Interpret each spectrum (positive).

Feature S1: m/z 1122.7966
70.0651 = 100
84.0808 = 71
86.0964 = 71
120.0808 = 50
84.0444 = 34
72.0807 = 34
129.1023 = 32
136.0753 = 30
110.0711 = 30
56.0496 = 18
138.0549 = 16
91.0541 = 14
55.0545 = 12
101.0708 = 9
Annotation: Small ions: 138.0549 C7H8NO2+, 129.1023 C6H13N2O+, 120.0808 C8H10N+, 110.0711 C5H8N3+, 101.0708 C4H9N2O+, 91.0541 C7H7+, 86.0964 C5H12N+, 84.0808 C5H10N+, 84.0444 C4H6NO+, 72.0807 C4H10N+, 70.0651 C4H8N+, 56.0496 C3H6N+, 55.0545 C4H7+. It comes off at 319 s.

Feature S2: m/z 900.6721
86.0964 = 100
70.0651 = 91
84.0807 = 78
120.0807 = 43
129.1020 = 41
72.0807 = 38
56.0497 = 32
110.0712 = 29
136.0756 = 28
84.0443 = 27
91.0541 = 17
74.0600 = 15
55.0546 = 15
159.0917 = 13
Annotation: Small ions: 159.0917 C10H11N2+, 136.0756 C8H10NO+, 120.0807 C8H10N+, 110.0712 C5H8N3+, 91.0541 C7H7+, 86.0964 C5H12N+, 84.0807 C5H10N+, 84.0443 C4H6NO+, 74.0600 C3H8NO+, 72.0807 C4H10N+, 70.0651 C4H8N+, 56.0497 C3H6N+, 55.0546 C4H7+. It comes off at 320 s.

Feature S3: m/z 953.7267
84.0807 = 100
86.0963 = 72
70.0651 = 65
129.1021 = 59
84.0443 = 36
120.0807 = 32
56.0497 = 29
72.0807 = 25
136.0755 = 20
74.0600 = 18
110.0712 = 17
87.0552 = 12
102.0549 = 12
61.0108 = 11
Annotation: Small ions: 136.0755 C8H10NO+, 129.1021 C6H13N2O+, 120.0807 C8H10N+, 110.0712 C5H8N3+, 102.0549 C4H8NO2+, 87.0552 C3H7N2O+, 86.0963 C5H12N+, 84.0807 C5H10N+, 84.0443 C4H6NO+, 74.0600 C3H8NO+, 72.0807 C4H10N+, 70.0651 C4H8N+, 56.0497 C3H6N+. It comes off at 320 s.

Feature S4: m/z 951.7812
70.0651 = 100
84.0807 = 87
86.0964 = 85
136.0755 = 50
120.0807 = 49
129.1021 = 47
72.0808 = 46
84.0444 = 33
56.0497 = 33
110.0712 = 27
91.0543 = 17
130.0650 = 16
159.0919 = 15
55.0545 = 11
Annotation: Small ions: 159.0919 C10H11N2+, 136.0755 C8H10NO+, 130.0650 C9H8N+, 129.1021 C6H13N2O+, 120.0807 C8H10N+, 110.0712 C5H8N3+, 91.0543 C7H7+, 86.0964 C5H12N+, 84.0807 C5H10N+, 84.0444 C4H6NO+, 72.0808 C4H10N+, 70.0651 C4H8N+, 56.0497 C3H6N+, 55.0545 C4H7+. It comes off at 320 s.

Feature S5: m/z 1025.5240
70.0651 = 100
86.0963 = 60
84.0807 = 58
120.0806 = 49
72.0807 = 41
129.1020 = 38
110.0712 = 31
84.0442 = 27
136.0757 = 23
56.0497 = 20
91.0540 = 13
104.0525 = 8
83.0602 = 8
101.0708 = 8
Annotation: Small ions: 136.0757 C8H10NO+, 120.0806 C8H10N+, 110.0712 C5H8N3+, 101.0708 C4H9N2O+, 91.0540 C7H7+, 86.0963 C5H12N+, 84.0807 C5H10N+, 84.0442 C4H6NO+, 83.0602 C4H7N2+, 72.0807 C4H10N+, 70.0651 C4H8N+, 56.0497 C3H6N+. It comes off at 320 s.

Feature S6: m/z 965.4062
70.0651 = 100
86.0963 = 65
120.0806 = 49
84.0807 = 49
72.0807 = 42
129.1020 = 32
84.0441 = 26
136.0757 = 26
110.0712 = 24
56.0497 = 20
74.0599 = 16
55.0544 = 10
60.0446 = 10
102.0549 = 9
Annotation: Small ions: 136.0757 C8H10NO+, 120.0806 C8H10N+, 110.0712 C5H8N3+, 102.0549 C4H8NO2+, 86.0963 C5H12N+, 84.0807 C5H10N+, 84.0441 C4H6NO+, 74.0599 C3H8NO+, 72.0807 C4H10N+, 70.0651 C4H8N+, 60.0446 C2H6NO+, 56.0497 C3H6N+, 55.0544 C4H7+. It comes off at 321 s.

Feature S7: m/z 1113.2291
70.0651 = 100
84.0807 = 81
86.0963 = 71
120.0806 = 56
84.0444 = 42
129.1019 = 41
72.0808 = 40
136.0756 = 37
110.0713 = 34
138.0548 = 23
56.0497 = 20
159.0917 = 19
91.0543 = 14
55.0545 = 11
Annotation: Small ions: 159.0917 C10H11N2+, 138.0548 C7H8NO2+, 136.0756 C8H10NO+, 120.0806 C8H10N+, 91.0543 C7H7+, 86.0963 C5H12N+, 84.0807 C5H10N+, 84.0444 C4H6NO+, 72.0808 C4H10N+, 70.0651 C4H8N+, 56.0497 C3H6N+, 55.0545 C4H7+. It comes off at 321 s.

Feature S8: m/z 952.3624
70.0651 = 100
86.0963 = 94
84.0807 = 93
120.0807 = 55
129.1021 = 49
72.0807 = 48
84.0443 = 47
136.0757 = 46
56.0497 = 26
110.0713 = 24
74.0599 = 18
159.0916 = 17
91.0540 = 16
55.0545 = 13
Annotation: Small ions: 159.0916 C10H11N2+, 136.0757 C8H10NO+, 129.1021 C6H13N2O+, 120.0807 C8H10N+, 91.0540 C7H7+, 86.0963 C5H12N+, 84.0807 C5H10N+, 84.0443 C4H6NO+, 74.0599 C3H8NO+, 72.0807 C4H10N+, 70.0651 C4H8N+, 56.0497 C3H6N+, 55.0545 C4H7+. It comes off at 322 s.

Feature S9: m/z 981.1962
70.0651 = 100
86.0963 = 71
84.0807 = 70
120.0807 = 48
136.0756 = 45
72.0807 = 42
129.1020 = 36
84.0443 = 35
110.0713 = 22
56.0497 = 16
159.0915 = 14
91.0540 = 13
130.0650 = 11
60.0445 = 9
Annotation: Small ions: 159.0915 C10H11N2+, 136.0756 C8H10NO+, 130.0650 C9H8N+, 129.1020 C6H13N2O+, 120.0807 C8H10N+, 110.0713 C5H8N3+, 91.0540 C7H7+, 86.0963 C5H12N+, 84.0807 C5H10N+, 84.0443 C4H6NO+, 72.0807 C4H10N+, 70.0651 C4H8N+, 60.0445 C2H6NO+, 56.0497 C3H6N+. It comes off at 322 s.

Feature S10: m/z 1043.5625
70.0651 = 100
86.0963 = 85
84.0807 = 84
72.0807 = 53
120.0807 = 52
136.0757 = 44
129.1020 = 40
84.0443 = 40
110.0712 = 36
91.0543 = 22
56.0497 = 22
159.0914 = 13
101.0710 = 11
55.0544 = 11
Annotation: Small ions: 159.0914 C10H11N2+, 136.0757 C8H10NO+, 120.0807 C8H10N+, 110.0712 C5H8N3+, 101.0710 C4H9N2O+, 91.0543 C7H7+, 86.0963 C5H12N+, 84.0807 C5H10N+, 84.0443 C4H6NO+, 72.0807 C4H10N+, 70.0651 C4H8N+, 56.0497 C3H6N+, 55.0544 C4H7+. It comes off at 322 s.

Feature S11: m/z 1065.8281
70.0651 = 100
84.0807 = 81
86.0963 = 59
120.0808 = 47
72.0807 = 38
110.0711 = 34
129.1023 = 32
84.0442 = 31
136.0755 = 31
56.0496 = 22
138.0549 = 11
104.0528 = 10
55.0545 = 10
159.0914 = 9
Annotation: Small ions: 159.0914 C10H11N2+, 138.0549 C7H8NO2+, 136.0755 C8H10NO+, 129.1023 C6H13N2O+, 120.0808 C8H10N+, 110.0711 C5H8N3+, 86.0963 C5H12N+, 84.0807 C5H10N+, 84.0442 C4H6NO+, 72.0807 C4H10N+, 70.0651 C4H8N+, 56.0496 C3H6N+, 55.0545 C4H7+. It comes off at 323 s.

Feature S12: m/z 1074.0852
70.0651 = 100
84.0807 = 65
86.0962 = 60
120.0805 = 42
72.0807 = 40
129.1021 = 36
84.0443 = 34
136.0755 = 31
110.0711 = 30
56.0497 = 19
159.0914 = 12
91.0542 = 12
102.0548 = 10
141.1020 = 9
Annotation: Small ions: 159.0914 C10H11N2+, 136.0755 C8H10NO+, 129.1021 C6H13N2O+, 120.0805 C8H10N+, 110.0711 C5H8N3+, 102.0548 C4H8NO2+, 91.0542 C7H7+, 86.0962 C5H12N+, 84.0807 C5H10N+, 84.0443 C4H6NO+, 72.0807 C4H10N+, 70.0651 C4H8N+, 56.0497 C3H6N+. It comes off at 324 s.

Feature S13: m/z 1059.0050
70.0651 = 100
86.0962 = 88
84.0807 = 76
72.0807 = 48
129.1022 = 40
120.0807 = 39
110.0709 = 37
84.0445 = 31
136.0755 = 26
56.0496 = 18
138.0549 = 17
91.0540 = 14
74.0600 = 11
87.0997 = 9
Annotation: Small ions: 138.0549 C7H8NO2+, 136.0755 C8H10NO+, 129.1022 C6H13N2O+, 120.0807 C8H10N+, 110.0709 C5H8N3+, 91.0540 C7H7+, 86.0962 C5H12N+, 84.0807 C5H10N+, 84.0445 C4H6NO+, 74.0600 C3H8NO+, 72.0807 C4H10N+, 70.0651 C4H8N+, 56.0496 C3H6N+. It comes off at 324 s.

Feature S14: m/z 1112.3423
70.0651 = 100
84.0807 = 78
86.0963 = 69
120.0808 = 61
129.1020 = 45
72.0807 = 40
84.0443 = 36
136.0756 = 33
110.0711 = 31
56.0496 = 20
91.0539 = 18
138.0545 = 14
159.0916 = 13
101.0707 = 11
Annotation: Small ions: 159.0916 C10H11N2+, 136.0756 C8H10NO+, 120.0808 C8H10N+, 110.0711 C5H8N3+, 101.0707 C4H9N2O+, 91.0539 C7H7+, 86.0963 C5H12N+, 84.0807 C5H10N+, 84.0443 C4H6NO+, 72.0807 C4H10N+, 70.0651 C4H8N+, 56.0496 C3H6N+. It comes off at 325 s.

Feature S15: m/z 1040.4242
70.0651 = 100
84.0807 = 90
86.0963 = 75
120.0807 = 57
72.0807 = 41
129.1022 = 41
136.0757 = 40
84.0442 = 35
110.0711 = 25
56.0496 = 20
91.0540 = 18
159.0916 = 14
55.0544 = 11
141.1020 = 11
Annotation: Small ions: 159.0916 C10H11N2+, 136.0757 C8H10NO+, 129.1022 C6H13N2O+, 120.0807 C8H10N+, 110.0711 C5H8N3+, 91.0540 C7H7+, 86.0963 C5H12N+, 84.0807 C5H10N+, 84.0442 C4H6NO+, 72.0807 C4H10N+, 70.0651 C4H8N+, 56.0496 C3H6N+, 55.0544 C4H7+. It comes off at 326 s.

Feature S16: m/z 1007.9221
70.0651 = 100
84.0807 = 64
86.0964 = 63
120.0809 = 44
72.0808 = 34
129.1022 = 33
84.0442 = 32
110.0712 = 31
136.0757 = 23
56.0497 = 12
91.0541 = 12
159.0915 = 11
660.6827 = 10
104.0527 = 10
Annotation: Small ions: 159.0915 C10H11N2+, 136.0757 C8H10NO+, 129.1022 C6H13N2O+, 120.0809 C8H10N+, 110.0712 C5H8N3+, 91.0541 C7H7+, 86.0964 C5H12N+, 84.0807 C5H10N+, 84.0442 C4H6NO+, 72.0808 C4H10N+, 70.0651 C4H8N+, 56.0497 C3H6N+. It comes off at 327 s.

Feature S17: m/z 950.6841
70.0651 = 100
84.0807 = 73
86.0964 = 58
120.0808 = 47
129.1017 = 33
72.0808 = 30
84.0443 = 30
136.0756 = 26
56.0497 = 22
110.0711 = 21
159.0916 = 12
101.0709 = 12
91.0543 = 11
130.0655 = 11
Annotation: Small ions: 159.0916 C10H11N2+, 136.0756 C8H10NO+, 130.0655 C9H8N+, 120.0808 C8H10N+, 110.0711 C5H8N3+, 101.0709 C4H9N2O+, 91.0543 C7H7+, 86.0964 C5H12N+, 84.0807 C5H10N+, 84.0443 C4H6NO+, 72.0808 C4H10N+, 70.0651 C4H8N+, 56.0497 C3H6N+. It comes off at 327 s.

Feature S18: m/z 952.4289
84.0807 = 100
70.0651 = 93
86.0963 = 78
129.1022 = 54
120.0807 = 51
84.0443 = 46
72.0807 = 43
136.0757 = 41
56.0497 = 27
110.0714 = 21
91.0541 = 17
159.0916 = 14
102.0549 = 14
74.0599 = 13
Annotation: Small ions: 159.0916 C10H11N2+, 136.0757 C8H10NO+, 129.1022 C6H13N2O+, 120.0807 C8H10N+, 102.0549 C4H8NO2+, 91.0541 C7H7+, 86.0963 C5H12N+, 84.0807 C5H10N+, 84.0443 C4H6NO+, 74.0599 C3H8NO+, 72.0807 C4H10N+, 70.0651 C4H8N+, 56.0497 C3H6N+. It comes off at 329 s.

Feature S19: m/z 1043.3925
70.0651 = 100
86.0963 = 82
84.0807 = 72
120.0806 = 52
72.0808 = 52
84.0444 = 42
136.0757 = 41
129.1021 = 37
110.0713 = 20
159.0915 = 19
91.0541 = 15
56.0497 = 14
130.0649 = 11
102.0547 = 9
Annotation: Small ions: 159.0915 C10H11N2+, 136.0757 C8H10NO+, 130.0649 C9H8N+, 129.1021 C6H13N2O+, 120.0806 C8H10N+, 102.0547 C4H8NO2+, 91.0541 C7H7+, 86.0963 C5H12N+, 84.0807 C5H10N+, 84.0444 C4H6NO+, 72.0808 C4H10N+, 70.0651 C4H8N+, 56.0497 C3H6N+. It comes off at 329 s.

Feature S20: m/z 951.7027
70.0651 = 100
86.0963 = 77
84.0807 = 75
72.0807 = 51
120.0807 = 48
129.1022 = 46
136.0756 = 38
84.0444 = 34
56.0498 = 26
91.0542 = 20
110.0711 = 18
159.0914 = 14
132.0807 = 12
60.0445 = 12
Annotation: Small ions: 159.0914 C10H11N2+, 136.0756 C8H10NO+, 132.0807 C9H10N+, 129.1022 C6H13N2O+, 120.0807 C8H10N+, 110.0711 C5H8N3+, 91.0542 C7H7+, 86.0963 C5H12N+, 84.0807 C5H10N+, 84.0444 C4H6NO+, 72.0807 C4H10N+, 70.0651 C4H8N+, 60.0445 C2H6NO+, 56.0498 C3H6N+. It comes off at 333 s.

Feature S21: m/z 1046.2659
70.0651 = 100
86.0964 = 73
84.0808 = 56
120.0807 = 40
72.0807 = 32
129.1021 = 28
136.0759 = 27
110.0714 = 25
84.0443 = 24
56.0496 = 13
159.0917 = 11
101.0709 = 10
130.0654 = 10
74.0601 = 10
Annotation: Small ions: 159.0917 C10H11N2+, 136.0759 C8H10NO+, 130.0654 C9H8N+, 129.1021 C6H13N2O+, 120.0807 C8H10N+, 101.0709 C4H9N2O+, 86.0964 C5H12N+, 84.0808 C5H10N+, 84.0443 C4H6NO+, 74.0601 C3H8NO+, 72.0807 C4H10N+, 70.0651 C4H8N+, 56.0496 C3H6N+. It comes off at 333 s.

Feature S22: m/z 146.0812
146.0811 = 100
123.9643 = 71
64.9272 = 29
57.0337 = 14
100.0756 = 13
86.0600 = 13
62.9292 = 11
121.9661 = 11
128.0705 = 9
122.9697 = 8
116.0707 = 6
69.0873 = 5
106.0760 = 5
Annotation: Ion formula probably C6H12NO3+. This spectrum alone may not be enough to confirm it. It comes off at 334 s.

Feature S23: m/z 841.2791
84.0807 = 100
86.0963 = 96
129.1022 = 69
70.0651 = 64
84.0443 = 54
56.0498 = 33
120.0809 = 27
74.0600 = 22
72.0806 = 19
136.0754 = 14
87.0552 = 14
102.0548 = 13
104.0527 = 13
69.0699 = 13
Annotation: Small ions: 129.1022 C6H13N2O+, 120.0809 C8H10N+, 102.0548 C4H8NO2+, 87.0552 C3H7N2O+, 86.0963 C5H12N+, 84.0807 C5H10N+, 84.0443 C4H6NO+, 74.0600 C3H8NO+, 72.0806 C4H10N+, 70.0651 C4H8N+, 69.0699 C5H9+, 56.0498 C3H6N+. It comes off at 337 s.

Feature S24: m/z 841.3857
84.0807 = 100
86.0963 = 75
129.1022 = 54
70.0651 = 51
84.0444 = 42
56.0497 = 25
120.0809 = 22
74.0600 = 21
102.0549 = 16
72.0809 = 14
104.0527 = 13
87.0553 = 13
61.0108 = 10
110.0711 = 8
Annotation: Small ions: 129.1022 C6H13N2O+, 120.0809 C8H10N+, 110.0711 C5H8N3+, 102.0549 C4H8NO2+, 87.0553 C3H7N2O+, 86.0963 C5H12N+, 84.0807 C5H10N+, 84.0444 C4H6NO+, 74.0600 C3H8NO+, 72.0809 C4H10N+, 70.0651 C4H8N+, 56.0497 C3H6N+. It comes off at 338 s.

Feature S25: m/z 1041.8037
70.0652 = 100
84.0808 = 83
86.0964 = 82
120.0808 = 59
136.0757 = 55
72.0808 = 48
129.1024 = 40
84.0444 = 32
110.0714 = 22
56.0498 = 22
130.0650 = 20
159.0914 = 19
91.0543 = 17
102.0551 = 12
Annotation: Small ions: 159.0914 C10H11N2+, 136.0757 C8H10NO+, 130.0650 C9H8N+, 129.1024 C6H13N2O+, 120.0808 C8H10N+, 102.0551 C4H8NO2+, 91.0543 C7H7+, 86.0964 C5H12N+, 84.0808 C5H10N+, 84.0444 C4H6NO+, 72.0808 C4H10N+, 70.0652 C4H8N+, 56.0498 C3H6N+. It comes off at 340 s.

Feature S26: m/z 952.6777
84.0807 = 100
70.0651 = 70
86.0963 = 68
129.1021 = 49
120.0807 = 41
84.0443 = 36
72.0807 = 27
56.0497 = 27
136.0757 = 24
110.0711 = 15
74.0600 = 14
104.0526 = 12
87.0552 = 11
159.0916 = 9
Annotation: Small ions: 159.0916 C10H11N2+, 136.0757 C8H10NO+, 129.1021 C6H13N2O+, 120.0807 C8H10N+, 110.0711 C5H8N3+, 87.0552 C3H7N2O+, 86.0963 C5H12N+, 84.0807 C5H10N+, 84.0443 C4H6NO+, 74.0600 C3H8NO+, 72.0807 C4H10N+, 70.0651 C4H8N+, 56.0497 C3H6N+. It comes off at 343 s.

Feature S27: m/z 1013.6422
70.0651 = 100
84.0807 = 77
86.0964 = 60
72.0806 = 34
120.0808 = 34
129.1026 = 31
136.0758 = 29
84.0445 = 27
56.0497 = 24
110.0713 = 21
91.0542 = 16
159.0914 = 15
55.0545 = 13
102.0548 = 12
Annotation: Small ions: 159.0914 C10H11N2+, 136.0758 C8H10NO+, 129.1026 C6H13N2O+, 120.0808 C8H10N+, 110.0713 C5H8N3+, 102.0548 C4H8NO2+, 91.0542 C7H7+, 86.0964 C5H12N+, 84.0807 C5H10N+, 84.0445 C4H6NO+, 72.0806 C4H10N+, 70.0651 C4H8N+, 56.0497 C3H6N+, 55.0545 C4H7+. It comes off at 344 s.

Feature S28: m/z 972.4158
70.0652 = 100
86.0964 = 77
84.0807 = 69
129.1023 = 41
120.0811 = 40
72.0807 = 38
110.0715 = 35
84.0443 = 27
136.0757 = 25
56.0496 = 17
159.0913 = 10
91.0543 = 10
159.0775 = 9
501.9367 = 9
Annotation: Small ions: 159.0913 C10H11N2+, 136.0757 C8H10NO+, 129.1023 C6H13N2O+, 120.0811 C8H10N+, 91.0543 C7H7+, 86.0964 C5H12N+, 84.0807 C5H10N+, 84.0443 C4H6NO+, 72.0807 C4H10N+, 70.0652 C4H8N+, 56.0496 C3H6N+. It comes off at 345 s.

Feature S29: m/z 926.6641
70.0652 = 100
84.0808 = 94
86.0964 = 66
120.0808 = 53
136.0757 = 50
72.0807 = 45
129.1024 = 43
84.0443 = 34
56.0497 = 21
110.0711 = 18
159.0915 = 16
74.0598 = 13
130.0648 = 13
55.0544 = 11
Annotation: Small ions: 159.0915 C10H11N2+, 136.0757 C8H10NO+, 130.0648 C9H8N+, 129.1024 C6H13N2O+, 120.0808 C8H10N+, 110.0711 C5H8N3+, 86.0964 C5H12N+, 84.0808 C5H10N+, 84.0443 C4H6NO+, 74.0598 C3H8NO+, 72.0807 C4H10N+, 70.0652 C4H8N+, 56.0497 C3H6N+, 55.0544 C4H7+. It comes off at 346 s.

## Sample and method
Sample origin: Mus musculus
Mass spectrometer: Q Exactive
Strain: C57BL/6J
Method: Q Exactive
Material: feces
Data set: Hyperglycemic Gut Antibiotic Resilience
Tags: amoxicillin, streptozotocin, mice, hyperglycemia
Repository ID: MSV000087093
